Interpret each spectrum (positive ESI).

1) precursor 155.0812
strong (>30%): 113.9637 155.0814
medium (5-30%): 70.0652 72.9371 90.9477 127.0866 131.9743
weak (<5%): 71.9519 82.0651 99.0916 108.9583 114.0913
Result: Composition C7H11N2O2+; not identified further. Elutes at 4.5 min.

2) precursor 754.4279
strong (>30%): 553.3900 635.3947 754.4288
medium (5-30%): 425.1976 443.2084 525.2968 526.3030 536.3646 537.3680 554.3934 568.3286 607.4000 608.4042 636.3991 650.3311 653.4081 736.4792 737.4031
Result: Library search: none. Formula candidates: C42H64N3O5S2+ (score 0.09, explains 89%). Mass differences fit NH3 to 737.4031. Elutes at 9.6 min.

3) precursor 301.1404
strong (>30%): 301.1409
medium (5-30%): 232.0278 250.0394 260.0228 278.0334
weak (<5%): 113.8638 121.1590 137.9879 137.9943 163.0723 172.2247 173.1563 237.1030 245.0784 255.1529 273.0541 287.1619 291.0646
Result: Best ion formula, uncertain: C16H22NaO4+. This scan alone may not settle the call. Elutes at 7.4 min.

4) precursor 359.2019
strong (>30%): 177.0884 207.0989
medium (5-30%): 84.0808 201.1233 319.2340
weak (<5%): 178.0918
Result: Best ion formula, uncertain: C14H27N6O5+. Elutes at 10.3 min.
Peaks: 201.1233 C9H17N2O3+; 177.0884 C7H9N6+; 84.0808 C5H10N+
Ranked candidates: COCN(CO)c1nc(N(COC)COC)nc(N(COC)COC)n1 as [M+H-H2O]+ (0.30); C=CN(COC)c1nc(N(CO)CCO)nc(N(COC)COC)n1 as [M+H]+ (0.03); none of these (0.67)

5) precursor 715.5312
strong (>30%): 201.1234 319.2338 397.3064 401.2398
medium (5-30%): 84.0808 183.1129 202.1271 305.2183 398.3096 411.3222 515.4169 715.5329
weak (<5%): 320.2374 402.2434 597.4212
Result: [M+H]+ of C36H70N6O8; a weak lead is CCCCCCCCCCCCC(=O)N(O)CCCCCNC(=O)CCC(=O)N(O)CCCCCNC(=O)CCC(=O)N(O)CCCCCN or something close to it. Class: Fatty Acyls. Elutes at 10.2 min.
Peaks: 715.5329 precursor; 597.4212 C31H57N4O7+; 515.4169 C27H55N4O5+; 411.3222 C23H43N2O4+; 401.2398 C18H33N4O6+; 397.3064 C22H41N2O4+; 319.2338 C14H31N4O4+; 305.2183 C13H29N4O4+; 201.1234 C9H17N2O3+; 183.1129 C9H15N2O2+; 84.0808 C5H10N+
Ranked candidates for C36H70N6O8 [M+H]+: CCCCCCCCCCCCC(=O)N(O)CCCCCNC(=O)CCC(=O)N(O)CCCCCNC(=O)CCC(=O)N(O)CCCCCN (0.31); CC(C)CCCCCCCCCC(=O)N(O)CCCCCNC(=O)CCC(=O)N(O)CCCCCNC(=O)CCC(=O)N(O)CCCCCN (0.29); none of these (0.40)

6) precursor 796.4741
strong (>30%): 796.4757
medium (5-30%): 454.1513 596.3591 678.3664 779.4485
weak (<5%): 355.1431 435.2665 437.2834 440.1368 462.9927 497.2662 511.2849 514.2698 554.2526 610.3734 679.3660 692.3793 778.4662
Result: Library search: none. No formula scored well. Mass differences fit NH3 to 779.4485. Elutes at 10.4 min.

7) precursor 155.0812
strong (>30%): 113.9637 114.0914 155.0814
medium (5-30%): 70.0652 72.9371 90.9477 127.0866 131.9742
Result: Composition C7H11N2O2+; not identified further. Some main peaks are unassigned, so the spectrum may be mixed. Elutes at 8.9 min.

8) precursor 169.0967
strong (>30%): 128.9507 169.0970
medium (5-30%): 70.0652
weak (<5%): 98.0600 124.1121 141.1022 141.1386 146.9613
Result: Composition C8H13N2O2+; not identified further. Elutes at 4.2 min.

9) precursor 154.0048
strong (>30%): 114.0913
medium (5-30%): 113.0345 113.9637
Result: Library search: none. No formula scored well. Elutes at 9.6 min.

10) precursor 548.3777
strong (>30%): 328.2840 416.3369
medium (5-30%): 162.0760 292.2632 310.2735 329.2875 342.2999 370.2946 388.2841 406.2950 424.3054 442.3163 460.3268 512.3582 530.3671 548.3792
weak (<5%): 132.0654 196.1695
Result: C28H54NO9+; most likely C28H53NO9 as [M+H]+. No structure assigned. Elutes at 10.3 min.
Peaks: 548.3792 precursor; 530.3671 C28H52NO8+ (H2O lost); 512.3582 C28H50NO7+ (2 H2O lost); 460.3268 C24H46NO7+ (C4H8O2 lost); 442.3163 C24H44NO6+; 416.3369 C23H46NO5+; 370.2946 C21H40NO4+; 342.2999 C20H40NO3+; 328.2840 C19H38NO3+; 310.2735 C19H36NO2+; 292.2632 C19H34NO+; 196.1695 C12H22NO+; 162.0760 C6H12NO4+; 132.0654 C5H10NO3+

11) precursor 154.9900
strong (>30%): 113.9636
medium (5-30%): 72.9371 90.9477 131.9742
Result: Likely inorganic or metal-containing ion. Elutes at 1.9 min.

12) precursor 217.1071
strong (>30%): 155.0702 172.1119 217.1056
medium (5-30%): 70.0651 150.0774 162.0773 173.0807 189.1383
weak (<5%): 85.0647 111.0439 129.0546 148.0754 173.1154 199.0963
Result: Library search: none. No formula scored well. Small ions: 162.0773 C7H8N5+, 155.0702 C8H11O3+, 150.0774 C6H8N5+, 111.0439 C6H7O2+, 85.0647 C5H9O+, 70.0651 C4H8N+. Possible markers: 70.0651 (proline immonium). Elutes at 5.9 min.

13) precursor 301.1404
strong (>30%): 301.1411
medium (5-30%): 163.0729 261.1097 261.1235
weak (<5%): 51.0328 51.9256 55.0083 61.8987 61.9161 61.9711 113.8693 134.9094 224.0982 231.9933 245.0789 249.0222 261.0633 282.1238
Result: Composition C16H22NaO4+; not identified further. Elutes at 8.1 min.

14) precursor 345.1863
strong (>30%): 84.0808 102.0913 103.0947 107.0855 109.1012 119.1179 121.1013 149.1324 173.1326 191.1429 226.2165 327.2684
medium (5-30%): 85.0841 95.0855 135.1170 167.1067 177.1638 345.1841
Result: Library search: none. No formula scored well. Small ions: 173.1326 C13H17+, 149.1324 C11H17+, 135.1170 C10H15+, 121.1013 C9H13+, 119.1179 C5H15N2O+, 109.1012 C8H13+, 107.0855 C8H11+, 102.0913 C5H12NO+, 95.0855 C7H11+, 84.0808 C5H10N+. Possible markers: 84.0808 (lysine or pipecolate immonium). Elutes at 10.3 min.

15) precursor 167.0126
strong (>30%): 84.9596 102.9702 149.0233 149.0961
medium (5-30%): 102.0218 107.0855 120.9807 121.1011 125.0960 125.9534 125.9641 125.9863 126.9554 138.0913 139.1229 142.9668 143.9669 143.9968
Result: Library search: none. No formula scored well. Elutes at 9.6 min.

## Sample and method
Organism or sample type: Micromonospora chokoriensis
Acquired on: Q Exactive
Extract: Bligh and Dyer extraction, lower layer, methanol reconstituted
Medium: A1 agar
Method: Q Exactive
Dataset: Micromonospora DesFerrioxamines
